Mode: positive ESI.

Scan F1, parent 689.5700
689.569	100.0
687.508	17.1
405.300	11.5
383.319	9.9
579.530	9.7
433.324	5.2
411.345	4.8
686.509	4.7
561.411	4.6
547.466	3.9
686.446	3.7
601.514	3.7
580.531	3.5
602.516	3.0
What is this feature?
Ion formula C41H78NaO6+; adduct and structure open. Observed at 11.1 min.

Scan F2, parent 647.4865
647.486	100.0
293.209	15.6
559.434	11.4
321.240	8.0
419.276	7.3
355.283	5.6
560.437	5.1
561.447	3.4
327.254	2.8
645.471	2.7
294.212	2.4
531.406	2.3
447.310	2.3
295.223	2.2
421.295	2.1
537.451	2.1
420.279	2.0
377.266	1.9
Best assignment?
Best ion formula, uncertain: C37H68NaO7+. Observed at 11.1 min.
Fragment ions: m/z 293.209 C16H30NaO3+ | m/z 295.223 C16H32NaO3+ | m/z 327.254 C19H35O4+ | m/z 355.283 C21H39O4+ | m/z 377.266 C21H38NaO4+ | m/z 419.276 C23H40NaO5+ | m/z 421.295 C25H41O5+ | m/z 537.451 C33H61O5+ (loss of C4H7NaO2) | m/z 561.447 C33H62NaO5+ (loss of C4H6O2) | m/z 647.486 C37H68NaO7+ precursor

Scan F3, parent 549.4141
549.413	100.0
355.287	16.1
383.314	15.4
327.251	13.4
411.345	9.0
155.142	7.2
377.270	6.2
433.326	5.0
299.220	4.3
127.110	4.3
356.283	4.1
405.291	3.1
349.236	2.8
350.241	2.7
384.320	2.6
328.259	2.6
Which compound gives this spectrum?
Best ion formula, uncertain: C31H58NaO6+. Class: Glycerolipids. Observed at 11.1 min.
Fragment ions: m/z 155.142 C10H19O+ | m/z 349.236 C19H34NaO4+ | m/z 433.326 C25H46NaO4+ (loss of C6H12O2) | m/z 549.413 C31H58NaO6+ precursor

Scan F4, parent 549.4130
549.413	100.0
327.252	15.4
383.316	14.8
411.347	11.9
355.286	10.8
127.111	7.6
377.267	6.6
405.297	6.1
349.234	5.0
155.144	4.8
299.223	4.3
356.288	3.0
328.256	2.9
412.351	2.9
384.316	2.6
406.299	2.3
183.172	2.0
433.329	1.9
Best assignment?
Best ion formula, uncertain: C31H58NaO6+. Observed at 11.1 min.
Fragment ions: m/z 127.111 C8H15O+ | m/z 155.144 C10H19O+ | m/z 327.252 C19H35O4+ | m/z 349.234 C19H34NaO4+ | m/z 377.267 C21H38NaO4+ (loss of C10H20O2) | m/z 383.316 C23H43O4+ (loss of C8H15NaO2) | m/z 405.297 C23H42NaO4+ (loss of C8H16O2) | m/z 411.347 C25H47O4+ (loss of C6H11NaO2) | m/z 433.329 C25H46NaO4+ (loss of C6H12O2) | m/z 549.413 C31H58NaO6+ precursor

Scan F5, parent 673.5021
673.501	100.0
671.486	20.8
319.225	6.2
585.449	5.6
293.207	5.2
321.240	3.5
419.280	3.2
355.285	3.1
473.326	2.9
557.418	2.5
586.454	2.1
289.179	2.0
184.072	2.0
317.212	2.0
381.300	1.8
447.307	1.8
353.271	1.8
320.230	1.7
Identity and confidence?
Best ion formula, uncertain: C39H70NaO7+. A better scan would help confirm this. Observed at 11.1 min.
Fragment ions: m/z 289.179 C18H25O3+ | m/z 293.207 C16H30NaO3+ | m/z 317.212 C20H29O3+ | m/z 321.240 C18H34NaO3+ | m/z 355.285 C21H39O4+ | m/z 381.300 C23H41O4+ | m/z 419.280 C25H39O5+ | m/z 447.307 C25H44NaO5+ | m/z 557.418 C33H58NaO5+ (loss of C6H12O2) | m/z 673.501 C39H70NaO7+ precursor

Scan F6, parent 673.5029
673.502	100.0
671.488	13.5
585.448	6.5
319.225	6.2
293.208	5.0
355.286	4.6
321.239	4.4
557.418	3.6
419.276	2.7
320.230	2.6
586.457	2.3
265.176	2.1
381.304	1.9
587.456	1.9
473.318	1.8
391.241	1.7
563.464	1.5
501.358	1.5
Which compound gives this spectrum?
Best ion formula, uncertain: C39H70NaO7+. A better scan would help confirm this. Observed at 11.2 min.
Fragment ions: m/z 265.176 C14H26NaO3+ | m/z 293.208 C16H30NaO3+ | m/z 321.239 C18H34NaO3+ | m/z 557.418 C33H58NaO5+ (loss of C6H12O2) | m/z 673.502 C39H70NaO7+ precursor

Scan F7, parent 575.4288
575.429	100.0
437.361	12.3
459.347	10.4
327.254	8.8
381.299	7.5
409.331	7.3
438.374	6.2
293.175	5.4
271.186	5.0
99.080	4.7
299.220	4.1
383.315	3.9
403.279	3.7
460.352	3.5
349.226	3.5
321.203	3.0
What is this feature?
C33H60NaO6+; most likely C33H60O6 as [M+Na]+. No structure assigned. Class: Glycerolipids. A better scan would help confirm this. Observed at 11.2 min.
Fragment ions: m/z 99.080 C6H11O+ | m/z 271.186 C13H28NaO4+ | m/z 293.175 C17H25O4+ | m/z 321.203 C17H30NaO4+ | m/z 327.254 C19H35O4+ | m/z 381.299 C23H41O4+ (loss of C10H19NaO2) | m/z 383.315 C23H43O4+ (loss of C10H17NaO2) | m/z 403.279 C23H40NaO4+ (loss of C10H20O2) | m/z 409.331 C25H45O4+ (loss of C8H15NaO2) | m/z 575.429 C33H60NaO6+ precursor

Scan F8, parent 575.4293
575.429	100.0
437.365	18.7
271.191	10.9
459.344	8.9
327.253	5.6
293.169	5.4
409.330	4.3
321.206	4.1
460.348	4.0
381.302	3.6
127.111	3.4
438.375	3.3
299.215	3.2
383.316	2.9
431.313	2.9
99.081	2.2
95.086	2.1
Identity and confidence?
Ion formula C33H60NaO6+; adduct and structure open. Class: Glycerolipids. A better scan would help confirm this. Observed at 11.2 min.
Fragment ions: m/z 95.086 C7H11+ | m/z 127.111 C8H15O+ | m/z 271.191 C15H27O4+ | m/z 321.206 C19H29O4+ | m/z 327.253 C19H35O4+ | m/z 383.316 C23H43O4+ (loss of C10H17NaO2) | m/z 431.313 C25H44NaO4+ (loss of C8H16O2) | m/z 459.344 C27H48NaO4+ (loss of C6H12O2) | m/z 575.429 C33H60NaO6+ precursor

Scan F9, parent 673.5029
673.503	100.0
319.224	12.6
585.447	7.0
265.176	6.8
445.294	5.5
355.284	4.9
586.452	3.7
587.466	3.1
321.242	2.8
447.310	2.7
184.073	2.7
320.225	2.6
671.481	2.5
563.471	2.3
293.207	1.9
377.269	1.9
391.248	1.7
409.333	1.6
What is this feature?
Best ion formula, uncertain: C39H70NaO7+. Observed at 11.2 min.
Fragment ions: m/z 184.073 C9H12O4+• | m/z 265.176 C14H26NaO3+ | m/z 293.207 C16H30NaO3+ | m/z 319.224 C18H32NaO3+ | m/z 321.242 C20H33O3+ | m/z 355.284 C21H39O4+ | m/z 377.269 C23H37O4+ | m/z 391.248 C23H35O5+ | m/z 445.294 C25H42NaO5+ | m/z 447.310 C27H43O5+ | m/z 585.447 C35H62NaO5+ (loss of C4H8O2) | m/z 673.503 C39H70NaO7+ precursor

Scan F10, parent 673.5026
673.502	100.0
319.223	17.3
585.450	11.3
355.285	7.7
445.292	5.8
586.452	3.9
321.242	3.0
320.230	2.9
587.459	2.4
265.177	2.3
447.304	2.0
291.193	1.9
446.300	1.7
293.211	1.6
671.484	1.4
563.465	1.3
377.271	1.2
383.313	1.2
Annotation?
Best ion formula, uncertain: C39H70NaO7+. Observed at 11.3 min.
Fragment ions: m/z 265.177 C14H26NaO3+ | m/z 291.193 C16H28NaO3+ | m/z 293.211 C18H29O3+ | m/z 319.223 C18H32NaO3+ | m/z 321.242 C20H33O3+ | m/z 355.285 C21H39O4+ | m/z 445.292 C25H42NaO5+ | m/z 673.502 C39H70NaO7+ precursor

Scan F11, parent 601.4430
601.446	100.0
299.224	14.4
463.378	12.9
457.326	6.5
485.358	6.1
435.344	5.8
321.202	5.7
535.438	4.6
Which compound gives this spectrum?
Ion formula C35H62NaO6+; adduct and structure open. Class: Glycerolipids. A better scan would help confirm this. Observed at 11.3 min.
Fragment ions: m/z 321.202 C17H30NaO4+ | m/z 457.326 C27H46NaO4+ (loss of C8H16O2) | m/z 463.378 C29H51O4+ (loss of C6H11NaO2) | m/z 485.358 C29H50NaO4+ (loss of C6H12O2) | m/z 601.446 C35H62NaO6+ precursor

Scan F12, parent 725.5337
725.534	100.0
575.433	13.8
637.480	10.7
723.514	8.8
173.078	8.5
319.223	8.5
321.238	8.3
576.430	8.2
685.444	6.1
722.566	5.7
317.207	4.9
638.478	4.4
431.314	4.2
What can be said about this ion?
Best ion formula, uncertain: C43H74NaO7+. A better scan would help confirm this. Observed at 11.3 min.
Fragment ions: m/z 173.078 C6H14NaO4+ | m/z 317.207 C18H30NaO3+ | m/z 319.223 C18H32NaO3+ | m/z 321.238 C18H34NaO3+ | m/z 575.433 C35H59O6+ (loss of C8H15NaO) | m/z 725.534 C43H74NaO7+ precursor

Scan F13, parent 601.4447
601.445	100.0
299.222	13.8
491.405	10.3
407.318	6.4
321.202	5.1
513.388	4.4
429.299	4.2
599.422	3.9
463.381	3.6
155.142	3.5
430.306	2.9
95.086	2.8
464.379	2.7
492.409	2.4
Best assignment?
Best ion formula, uncertain: C35H62NaO6+. Observed at 11.3 min.
Fragment ions: m/z 95.086 C7H11+ | m/z 299.222 C17H31O4+ | m/z 321.202 C17H30NaO4+ | m/z 430.306 C25H43NaO4+• | m/z 491.405 C29H56NaO4+ (loss of C6H6O2) | m/z 513.388 C31H54NaO4+ (loss of C4H8O2) | m/z 601.445 C35H62NaO6+ precursor

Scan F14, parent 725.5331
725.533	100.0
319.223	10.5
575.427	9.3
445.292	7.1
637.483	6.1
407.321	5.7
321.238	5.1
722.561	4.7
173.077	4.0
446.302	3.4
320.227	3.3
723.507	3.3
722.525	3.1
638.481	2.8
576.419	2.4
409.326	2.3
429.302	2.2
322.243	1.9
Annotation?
Best ion formula, uncertain: C43H74NaO7+. A better scan would help confirm this. Observed at 11.3 min.
Fragment ions: m/z 319.223 C18H32NaO3+ | m/z 321.238 C18H34NaO3+ | m/z 409.326 C23H46NaO4+ | m/z 637.483 C41H65O5+ (loss of C2H9NaO2) | m/z 725.533 C43H74NaO7+ precursor

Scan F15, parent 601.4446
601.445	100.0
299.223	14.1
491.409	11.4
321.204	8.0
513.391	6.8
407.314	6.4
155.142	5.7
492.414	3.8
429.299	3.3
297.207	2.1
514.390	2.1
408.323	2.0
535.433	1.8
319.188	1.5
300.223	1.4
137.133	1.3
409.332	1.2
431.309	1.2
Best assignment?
Ion formula C35H62NaO6+; adduct and structure open. Class: Glycerolipids. Observed at 11.3 min.
Fragment ions: m/z 137.133 C10H17+ | m/z 155.142 C10H19O+ | m/z 319.188 C17H28NaO4+ | m/z 408.323 C25H44O4+• | m/z 409.332 C25H45O4+ (loss of C10H17NaO2) | m/z 429.299 C25H42NaO4+ (loss of C10H20O2) | m/z 491.409 C31H55O4+ (loss of C4H7NaO2) | m/z 601.445 C35H62NaO6+ precursor

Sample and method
Source given for the study: food metagenome
Acquired on: maXis
Study design: Food and beverage samples (tea, coffee, tomato, meat, milk and yogurt) were profiled by untargeted LC-MS/MS as part of a FoodOmics class project. The design is mainly a survey of food types, with some time-course tomato samples.
Preparation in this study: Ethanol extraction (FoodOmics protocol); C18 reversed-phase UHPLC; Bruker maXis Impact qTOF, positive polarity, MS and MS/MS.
Material: cow milk
Method: C18 reversed-phase UHPLC, maXis Impact, positive mode
Extract: ethanol
Title: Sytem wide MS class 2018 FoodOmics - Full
